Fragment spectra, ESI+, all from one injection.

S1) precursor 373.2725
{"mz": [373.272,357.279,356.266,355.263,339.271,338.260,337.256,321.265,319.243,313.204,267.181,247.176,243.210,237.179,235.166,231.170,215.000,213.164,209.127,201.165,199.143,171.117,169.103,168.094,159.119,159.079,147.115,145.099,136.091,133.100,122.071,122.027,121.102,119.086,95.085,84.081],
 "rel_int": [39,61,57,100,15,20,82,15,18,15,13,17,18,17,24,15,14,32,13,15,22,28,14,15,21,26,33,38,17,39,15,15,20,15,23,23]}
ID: Low-mass fragments fit 95.085 C7H11+, 84.081 C5H10N+. Commonly read as 84.081 (lysine or pipecolate immonium), though other structures fit. No confident formula. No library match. It comes off at 4.2 min.

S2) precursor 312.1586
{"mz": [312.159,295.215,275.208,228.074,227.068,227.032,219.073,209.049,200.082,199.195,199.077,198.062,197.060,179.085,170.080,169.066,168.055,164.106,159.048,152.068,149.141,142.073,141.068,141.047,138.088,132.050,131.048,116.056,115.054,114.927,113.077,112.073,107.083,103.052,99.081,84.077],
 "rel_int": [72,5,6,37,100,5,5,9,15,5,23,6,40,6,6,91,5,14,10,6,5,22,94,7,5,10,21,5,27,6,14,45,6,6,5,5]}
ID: Ion formula C19H22NO3+; adduct and structure open. A better scan would help confirm this. It comes off at 4.3 min.

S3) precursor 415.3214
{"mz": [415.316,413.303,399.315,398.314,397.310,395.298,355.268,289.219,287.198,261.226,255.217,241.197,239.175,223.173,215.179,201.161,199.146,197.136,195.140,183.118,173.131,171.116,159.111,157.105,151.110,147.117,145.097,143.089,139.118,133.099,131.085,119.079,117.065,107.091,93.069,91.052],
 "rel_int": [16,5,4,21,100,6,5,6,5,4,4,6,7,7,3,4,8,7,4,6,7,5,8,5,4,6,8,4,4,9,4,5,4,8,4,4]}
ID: Tentatively trihydroxycholestanoic acid, CC(CCCC(C)C1CCC2C3C(O)CC4CC(O)CCC4(C)C3CC(O)C12C)C(=O)O or a related isomer (C27H46O5, [M+H-2H2O]+). Class: Steroids and steroid derivatives. A better scan would help confirm this. It comes off at 4.3 min.
Ranked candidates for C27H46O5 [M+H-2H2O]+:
trihydroxycholestanoic acid, CC(CCCC(C)C1CCC2C3C(O)CC4CC(O)CCC4(C)C3CC(O)C12C)C(=O)O (0.22)
1beta,3alpha,7alpha-trihydroxy-5beta-cholestan-26-oic acid, CC(CCCC(C)C1CCC2C3C(O)CC4CC(O)CC(O)C4(C)C3CCC12C)C(=O)O (0.03)
CCC1C(O)C2C(CC(O)C3(C)C(C(C)CC(C)C(=O)O)CCC23)C2(C)CCC(O)CC12 (0.03)
none of these (0.72)
Assigned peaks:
415.316 C27H43O3+ precursor
397.310 C27H41O2+ loss of H2O
287.198 C19H27O2+
173.131 C13H17+
171.116 C13H15+
131.085 C10H11+

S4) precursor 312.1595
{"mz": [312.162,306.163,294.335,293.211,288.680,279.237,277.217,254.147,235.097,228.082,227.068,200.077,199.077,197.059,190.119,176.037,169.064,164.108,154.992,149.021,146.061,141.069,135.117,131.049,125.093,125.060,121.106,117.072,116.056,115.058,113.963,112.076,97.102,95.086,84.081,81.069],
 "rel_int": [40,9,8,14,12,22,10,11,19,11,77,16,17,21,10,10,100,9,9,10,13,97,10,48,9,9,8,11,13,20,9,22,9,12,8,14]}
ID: Ion formula C19H22NO3+; adduct and structure open. It comes off at 4.3 min.

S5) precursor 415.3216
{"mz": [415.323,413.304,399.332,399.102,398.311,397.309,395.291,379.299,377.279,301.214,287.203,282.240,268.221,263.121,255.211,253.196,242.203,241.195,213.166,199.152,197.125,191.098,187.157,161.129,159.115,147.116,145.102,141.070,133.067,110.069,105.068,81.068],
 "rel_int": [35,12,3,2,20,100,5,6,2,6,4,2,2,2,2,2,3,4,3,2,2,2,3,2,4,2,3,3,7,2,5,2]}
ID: C27H43O3+; most likely C27H42O3 as [M+H]+. No structure assigned. A better scan would help confirm this. It comes off at 4.3 min.
Assigned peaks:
415.323 C27H43O3+ precursor
397.309 C27H41O2+ loss of H2O
379.299 C27H39O+ loss of 2 H2O

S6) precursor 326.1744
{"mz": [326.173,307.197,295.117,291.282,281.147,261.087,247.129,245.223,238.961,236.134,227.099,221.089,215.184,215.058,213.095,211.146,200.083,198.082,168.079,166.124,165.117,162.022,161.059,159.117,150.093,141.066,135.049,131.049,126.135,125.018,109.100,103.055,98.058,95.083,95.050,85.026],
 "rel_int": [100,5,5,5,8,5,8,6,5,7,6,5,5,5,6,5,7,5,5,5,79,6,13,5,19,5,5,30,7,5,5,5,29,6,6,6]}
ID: Best ion formula, uncertain: C20H24NO3+. It comes off at 4.3 min.

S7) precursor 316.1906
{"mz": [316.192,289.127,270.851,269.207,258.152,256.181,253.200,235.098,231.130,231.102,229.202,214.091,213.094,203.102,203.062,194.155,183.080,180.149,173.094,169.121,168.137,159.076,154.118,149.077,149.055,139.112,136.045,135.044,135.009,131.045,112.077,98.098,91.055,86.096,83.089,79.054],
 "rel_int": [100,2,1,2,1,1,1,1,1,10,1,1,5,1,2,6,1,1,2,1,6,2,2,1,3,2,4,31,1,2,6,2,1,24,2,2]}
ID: Low-mass fragments fit 139.112 C9H15O+, 86.096 C5H12N+, 79.054 C6H7+. Commonly read as 86.096 (leucine or isoleucine immonium), though other structures fit. No confident formula. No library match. It comes off at 4.4 min.

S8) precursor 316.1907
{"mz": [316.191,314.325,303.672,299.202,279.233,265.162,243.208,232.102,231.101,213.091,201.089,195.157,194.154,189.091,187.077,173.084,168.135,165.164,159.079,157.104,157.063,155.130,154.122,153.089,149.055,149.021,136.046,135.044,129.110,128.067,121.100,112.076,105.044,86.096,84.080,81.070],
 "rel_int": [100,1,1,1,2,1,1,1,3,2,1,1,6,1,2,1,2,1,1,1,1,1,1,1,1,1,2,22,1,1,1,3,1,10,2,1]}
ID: Likely piperettine, O=C(CCCCC=Cc1ccc2c(c1)OCO2)N1CCCCC1 (C19H25NO3, [M+H]+). Class: Benzodioxoles. It comes off at 4.4 min.
Ranked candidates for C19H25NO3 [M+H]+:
piperettine, O=C(CCCCC=Cc1ccc2c(c1)OCO2)N1CCCCC1 (0.76)
none of these (0.24)
Assigned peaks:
316.191 C19H26NO3+ precursor
231.101 C14H15O3+ loss of C5H11N
213.091 C14H13O2+
194.154 C12H20NO+
189.091 C12H13O2+
159.079 C11H11O+
154.122 C9H16NO+
135.044 C8H7O2+
112.076 C6H10NO+
86.096 C5H12N+
84.080 C5H10N+ tetrahydropyridinium (piperidine type)

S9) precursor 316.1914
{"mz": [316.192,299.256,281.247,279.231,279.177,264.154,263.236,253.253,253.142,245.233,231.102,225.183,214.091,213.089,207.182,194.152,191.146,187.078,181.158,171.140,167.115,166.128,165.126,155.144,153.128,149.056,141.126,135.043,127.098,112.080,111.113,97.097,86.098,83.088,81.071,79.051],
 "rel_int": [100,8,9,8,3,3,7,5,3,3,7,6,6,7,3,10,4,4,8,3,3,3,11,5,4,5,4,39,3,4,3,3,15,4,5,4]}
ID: No confident formula. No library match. It comes off at 4.4 min.

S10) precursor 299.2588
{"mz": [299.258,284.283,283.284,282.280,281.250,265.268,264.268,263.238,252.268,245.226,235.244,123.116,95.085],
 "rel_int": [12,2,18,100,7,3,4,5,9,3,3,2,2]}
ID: Ion formula C18H35O3+; adduct and structure open. A better scan would help confirm this. Much of the strong signal is not assigned to this ion. It comes off at 4.4 min.

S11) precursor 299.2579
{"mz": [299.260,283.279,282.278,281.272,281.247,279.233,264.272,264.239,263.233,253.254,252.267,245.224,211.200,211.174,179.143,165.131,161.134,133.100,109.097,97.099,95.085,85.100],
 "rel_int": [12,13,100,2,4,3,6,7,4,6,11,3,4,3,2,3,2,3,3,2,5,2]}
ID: Ion formula C18H35O3+; adduct and structure open. A better scan would help confirm this. Much of the strong signal is not assigned to this ion. It comes off at 4.4 min.

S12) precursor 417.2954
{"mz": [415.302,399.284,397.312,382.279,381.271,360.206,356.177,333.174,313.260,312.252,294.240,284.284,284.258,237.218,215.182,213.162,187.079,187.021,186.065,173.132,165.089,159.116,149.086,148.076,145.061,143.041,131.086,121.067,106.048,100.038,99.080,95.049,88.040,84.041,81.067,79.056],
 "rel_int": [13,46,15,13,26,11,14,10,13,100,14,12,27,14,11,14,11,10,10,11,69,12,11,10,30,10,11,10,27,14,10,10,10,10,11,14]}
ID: Best ion formula, uncertain: C21H41N2O6+. It comes off at 4.4 min.

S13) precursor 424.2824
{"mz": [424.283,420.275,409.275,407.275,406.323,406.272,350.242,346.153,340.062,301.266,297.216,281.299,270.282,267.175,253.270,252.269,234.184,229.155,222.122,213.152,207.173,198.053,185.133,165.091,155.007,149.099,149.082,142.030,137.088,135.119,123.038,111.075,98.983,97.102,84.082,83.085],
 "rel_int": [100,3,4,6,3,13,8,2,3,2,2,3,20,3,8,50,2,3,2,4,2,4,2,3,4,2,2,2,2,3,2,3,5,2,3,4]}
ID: Best ion formula, uncertain: C20H43NO6P+. It comes off at 4.4 min.

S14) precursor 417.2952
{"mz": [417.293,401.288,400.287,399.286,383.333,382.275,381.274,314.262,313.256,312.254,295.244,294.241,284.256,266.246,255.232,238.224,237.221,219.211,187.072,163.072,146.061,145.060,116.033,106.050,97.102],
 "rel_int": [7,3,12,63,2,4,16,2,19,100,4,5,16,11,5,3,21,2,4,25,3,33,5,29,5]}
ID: Best ion formula, uncertain: C21H41N2O6+. A better scan would help confirm this. It comes off at 4.5 min.

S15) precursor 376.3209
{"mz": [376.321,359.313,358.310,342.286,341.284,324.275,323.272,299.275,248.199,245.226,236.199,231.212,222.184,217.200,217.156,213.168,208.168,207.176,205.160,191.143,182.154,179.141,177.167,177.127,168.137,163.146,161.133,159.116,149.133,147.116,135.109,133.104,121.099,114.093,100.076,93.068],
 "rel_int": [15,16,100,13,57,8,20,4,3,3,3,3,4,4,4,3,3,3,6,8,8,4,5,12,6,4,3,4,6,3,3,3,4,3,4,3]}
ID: Tentatively CC(CCC(N)=O)C1CCC2C3CCC4CC(O)CCC4(C)C3CCC12C or a related isomer (C24H41NO2, [M+H]+). Class: Steroids and steroid derivatives. It comes off at 4.5 min.
Ranked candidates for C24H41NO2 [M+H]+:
CC(CCC(N)=O)C1CCC2C3CCC4CC(O)CCC4(C)C3CCC12C (0.36)
CC(CCC(N)=O)C1CCC2C3C(O)CC4CCCCC4(C)C3CCC12C (0.17)
none of these (0.47)
Assigned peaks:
376.321 C24H42NO2+ precursor
358.310 C24H40NO+ loss of H2O
341.284 C24H37O+ loss of H2O + NH3
323.272 C24H35+ loss of 2 H2O + NH3
222.184 C14H24NO+
191.143 C13H19O+
177.127 C12H17O+
168.137 C10H18NO+
159.116 C12H15+

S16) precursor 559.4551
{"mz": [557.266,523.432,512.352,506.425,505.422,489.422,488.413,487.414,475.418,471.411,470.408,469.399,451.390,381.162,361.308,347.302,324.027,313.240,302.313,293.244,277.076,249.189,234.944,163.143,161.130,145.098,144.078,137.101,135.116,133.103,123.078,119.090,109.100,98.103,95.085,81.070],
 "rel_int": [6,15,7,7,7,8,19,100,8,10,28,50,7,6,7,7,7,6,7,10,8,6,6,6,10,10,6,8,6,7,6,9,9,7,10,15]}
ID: Best ion formula, uncertain: C32H63O7+. It comes off at 4.6 min.
Assigned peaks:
523.432 C32H59O5+ loss of 2 H2O
505.422 C32H57O4+ loss of 3 H2O
487.414 C32H55O3+ loss of H8O4
470.408 C32H54O2+•
135.116 C10H15+
109.100 C8H13+
95.085 C7H11+
81.070 C6H9+

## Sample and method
Source: Homo sapiens
MS platform: maXis
Clinical group: healthy
Material: feces
Extract: methanol-water (1:1)
Method: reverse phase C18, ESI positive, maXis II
Study: twin study
